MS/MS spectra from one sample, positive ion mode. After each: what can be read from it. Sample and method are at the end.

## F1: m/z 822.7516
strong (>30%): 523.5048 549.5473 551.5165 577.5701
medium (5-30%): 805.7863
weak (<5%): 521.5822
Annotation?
Tentative composition C51H100NO6+. tR 27.6 min.

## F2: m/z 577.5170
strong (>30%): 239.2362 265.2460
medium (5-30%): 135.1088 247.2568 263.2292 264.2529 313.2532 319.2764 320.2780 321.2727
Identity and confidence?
Tentative composition C37H69O4+. tR 27.6 min.

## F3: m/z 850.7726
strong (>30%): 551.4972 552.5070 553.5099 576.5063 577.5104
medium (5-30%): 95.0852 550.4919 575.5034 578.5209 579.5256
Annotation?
Ion formula C53H102NO6+; adduct and structure open. The selected precursor is its M+2 isotope peak. tR 27.6 min.

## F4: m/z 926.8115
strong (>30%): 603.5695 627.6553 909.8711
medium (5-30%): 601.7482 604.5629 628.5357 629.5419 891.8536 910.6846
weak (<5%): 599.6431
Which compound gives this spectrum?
Tentative composition C59H108NO6+. This scan alone may not settle the call. tR 27.6 min.

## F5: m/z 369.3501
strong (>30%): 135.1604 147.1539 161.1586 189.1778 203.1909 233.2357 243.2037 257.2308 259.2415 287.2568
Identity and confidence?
Ion formula C27H45+; adduct and structure open. This scan alone may not settle the call. Some main peaks are unassigned, so the spectrum may be mixed. tR 27.7 min.

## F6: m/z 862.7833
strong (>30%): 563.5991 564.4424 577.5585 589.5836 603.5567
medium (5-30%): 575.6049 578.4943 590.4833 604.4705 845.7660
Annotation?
Tentative composition C54H104NO6+. tR 27.7 min.

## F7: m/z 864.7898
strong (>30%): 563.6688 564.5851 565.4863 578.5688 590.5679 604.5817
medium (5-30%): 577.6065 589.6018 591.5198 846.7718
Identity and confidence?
Ion formula C54H104NO6+; adduct and structure open. The selected precursor is its M+2 isotope peak. tR 27.8 min.

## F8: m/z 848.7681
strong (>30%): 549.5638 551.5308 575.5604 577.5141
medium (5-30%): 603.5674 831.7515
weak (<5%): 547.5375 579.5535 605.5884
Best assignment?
Tentative composition C53H102NO6+. This scan alone may not settle the call. tR 27.8 min.

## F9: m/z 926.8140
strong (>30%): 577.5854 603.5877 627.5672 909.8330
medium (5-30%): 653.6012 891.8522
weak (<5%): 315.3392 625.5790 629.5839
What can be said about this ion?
Tentative composition C59H108NO6+. Some main peaks are unassigned, so the spectrum may be mixed. tR 27.8 min.

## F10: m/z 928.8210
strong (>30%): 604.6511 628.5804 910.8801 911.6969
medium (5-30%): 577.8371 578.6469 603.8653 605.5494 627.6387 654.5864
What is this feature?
Ion formula C59H108NO6+; adduct and structure open. The selected precursor is its M+2 isotope peak. tR 27.8 min.

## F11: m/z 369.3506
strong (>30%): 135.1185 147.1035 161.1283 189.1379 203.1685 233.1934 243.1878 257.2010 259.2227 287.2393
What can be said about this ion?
Tentative composition C27H45+. This scan alone may not settle the call. Some main peaks are unassigned, so the spectrum may be mixed. tR 27.8 min.

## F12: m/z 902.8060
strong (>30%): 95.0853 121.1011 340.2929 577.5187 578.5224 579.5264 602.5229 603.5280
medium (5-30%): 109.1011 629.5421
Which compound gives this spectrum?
Ion formula C57H106NO6+; adduct and structure open. The selected precursor is its M+2 isotope peak. tR 27.8 min.

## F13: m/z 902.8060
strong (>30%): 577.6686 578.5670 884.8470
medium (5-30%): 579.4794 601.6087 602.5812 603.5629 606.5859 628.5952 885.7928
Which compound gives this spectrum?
Tentative composition C57H106NO6+. The selected precursor is its M+2 isotope peak. tR 27.8 min.

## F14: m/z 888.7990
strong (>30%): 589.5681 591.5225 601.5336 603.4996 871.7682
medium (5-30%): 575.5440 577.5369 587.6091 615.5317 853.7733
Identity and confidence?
Ion formula C56H106NO6+; adduct and structure open. This scan alone may not settle the call. tR 27.9 min.

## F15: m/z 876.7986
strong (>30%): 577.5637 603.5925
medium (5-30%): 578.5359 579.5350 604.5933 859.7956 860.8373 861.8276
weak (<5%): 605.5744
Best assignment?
Ion formula C55H106NO6+; adduct and structure open. This scan alone may not settle the call. tR 27.9 min.

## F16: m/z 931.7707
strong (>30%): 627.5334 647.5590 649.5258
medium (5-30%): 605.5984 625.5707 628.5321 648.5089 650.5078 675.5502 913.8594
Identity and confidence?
Ion C59H104NaO6+, likely [M+Na]+ of C59H104O6; structure open. Class: Glycerolipids. This scan alone may not settle the call. tR 27.9 min.
Fragment ions: 675.5502 C40H76NaO6+

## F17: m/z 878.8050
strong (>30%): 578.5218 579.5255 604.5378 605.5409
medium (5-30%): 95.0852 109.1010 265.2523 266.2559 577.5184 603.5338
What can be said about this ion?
Ion formula C55H106NO6+; adduct and structure open. The selected precursor is its M+2 isotope peak. tR 28.0 min.

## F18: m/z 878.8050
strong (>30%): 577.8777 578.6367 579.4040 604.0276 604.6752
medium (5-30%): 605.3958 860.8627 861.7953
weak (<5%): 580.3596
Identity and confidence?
Tentative composition C55H106NO6+. The selected precursor is its M+2 isotope peak. tR 28.0 min.

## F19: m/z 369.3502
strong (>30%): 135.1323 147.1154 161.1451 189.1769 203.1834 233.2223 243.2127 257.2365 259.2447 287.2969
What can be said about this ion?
Tentative composition C27H45+. This scan alone may not settle the call. Some main peaks are unassigned, so the spectrum may be mixed. tR 28.0 min.

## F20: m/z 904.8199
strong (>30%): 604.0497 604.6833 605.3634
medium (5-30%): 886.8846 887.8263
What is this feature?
Tentative composition C57H108NO6+. The selected precursor is its M+2 isotope peak. tR 28.0 min.

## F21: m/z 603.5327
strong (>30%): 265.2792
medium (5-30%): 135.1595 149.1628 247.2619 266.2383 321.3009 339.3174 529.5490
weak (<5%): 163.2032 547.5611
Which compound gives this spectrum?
Tentative composition C39H71O4+. Some main peaks are unassigned, so the spectrum may be mixed. tR 28.0 min.

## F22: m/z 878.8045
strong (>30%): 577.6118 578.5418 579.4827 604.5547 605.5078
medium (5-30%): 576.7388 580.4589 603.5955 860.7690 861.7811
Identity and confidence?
Tentative composition C55H106NO6+. The selected precursor is its M+2 isotope peak. tR 28.1 min.

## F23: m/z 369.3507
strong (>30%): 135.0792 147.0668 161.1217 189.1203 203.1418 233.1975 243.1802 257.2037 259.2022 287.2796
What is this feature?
Ion formula C27H45+; adduct and structure open. This scan alone may not settle the call. Some main peaks are unassigned, so the spectrum may be mixed. tR 28.1 min.

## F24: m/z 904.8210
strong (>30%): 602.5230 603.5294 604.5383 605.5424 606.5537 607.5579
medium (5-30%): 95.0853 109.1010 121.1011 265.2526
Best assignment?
Tentative composition C57H108NO6+. The selected precursor is its M+2 isotope peak. tR 28.1 min.

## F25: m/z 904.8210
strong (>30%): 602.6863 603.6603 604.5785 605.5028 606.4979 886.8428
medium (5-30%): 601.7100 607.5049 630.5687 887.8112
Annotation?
Tentative composition C57H108NO6+. The selected precursor is its M+2 isotope peak. tR 28.1 min.

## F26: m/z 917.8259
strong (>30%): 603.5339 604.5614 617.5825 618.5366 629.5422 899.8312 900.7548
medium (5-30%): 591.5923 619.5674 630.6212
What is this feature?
Tentative composition C57H109N2O6+. This scan alone may not settle the call. tR 28.1 min.

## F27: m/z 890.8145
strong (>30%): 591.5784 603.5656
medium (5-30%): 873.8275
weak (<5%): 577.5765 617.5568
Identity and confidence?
Tentative composition C56H108NO6+. This scan alone may not settle the call. tR 28.2 min.

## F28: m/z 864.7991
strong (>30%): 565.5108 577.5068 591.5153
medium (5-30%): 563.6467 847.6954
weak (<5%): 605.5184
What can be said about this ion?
Ion formula C54H106NO6+; adduct and structure open. This scan alone may not settle the call. tR 28.2 min.

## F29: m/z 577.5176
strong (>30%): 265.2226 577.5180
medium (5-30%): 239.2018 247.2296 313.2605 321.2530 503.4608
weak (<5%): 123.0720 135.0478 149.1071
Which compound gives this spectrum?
Tentative composition C37H69O4+. This scan alone may not settle the call. tR 28.2 min.

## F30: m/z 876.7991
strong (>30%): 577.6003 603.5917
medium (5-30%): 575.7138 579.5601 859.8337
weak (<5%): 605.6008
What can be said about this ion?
Ion formula C55H106NO6+; adduct and structure open. This scan alone may not settle the call. tR 28.2 min.

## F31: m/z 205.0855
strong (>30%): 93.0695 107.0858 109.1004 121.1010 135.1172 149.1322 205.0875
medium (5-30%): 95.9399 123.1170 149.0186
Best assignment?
Ion formula C12H13O3+; adduct and structure open. tR 28.2 min.

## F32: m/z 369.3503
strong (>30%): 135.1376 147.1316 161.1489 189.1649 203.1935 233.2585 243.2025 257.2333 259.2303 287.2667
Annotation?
Tentative composition C27H45+. This scan alone may not settle the call. Some main peaks are unassigned, so the spectrum may be mixed. tR 28.3 min.

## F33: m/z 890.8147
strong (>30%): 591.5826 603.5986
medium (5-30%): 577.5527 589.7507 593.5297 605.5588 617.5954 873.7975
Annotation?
Ion formula C56H108NO6+; adduct and structure open. This scan alone may not settle the call. tR 28.3 min.

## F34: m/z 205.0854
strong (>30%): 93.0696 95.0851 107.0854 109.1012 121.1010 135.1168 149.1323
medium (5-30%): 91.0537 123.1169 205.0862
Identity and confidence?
Ion formula C12H13O3+; adduct and structure open. tR 28.4 min.
Fragment ions: 91.0537 C7H7+; 93.0696 C7H9+; 107.0854 C8H11+; 121.1010 C9H13+; 205.0862 precursor

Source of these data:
Sample origin: Homo sapiens
Preparation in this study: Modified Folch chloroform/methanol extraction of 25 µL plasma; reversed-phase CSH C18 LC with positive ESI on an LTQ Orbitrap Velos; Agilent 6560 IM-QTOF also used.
Sample metadata: material: plasma; extract: modified Folch chloroform/methanol; method: LC-MS positive mode, Orbitrap Velos, CSH column
Dataset: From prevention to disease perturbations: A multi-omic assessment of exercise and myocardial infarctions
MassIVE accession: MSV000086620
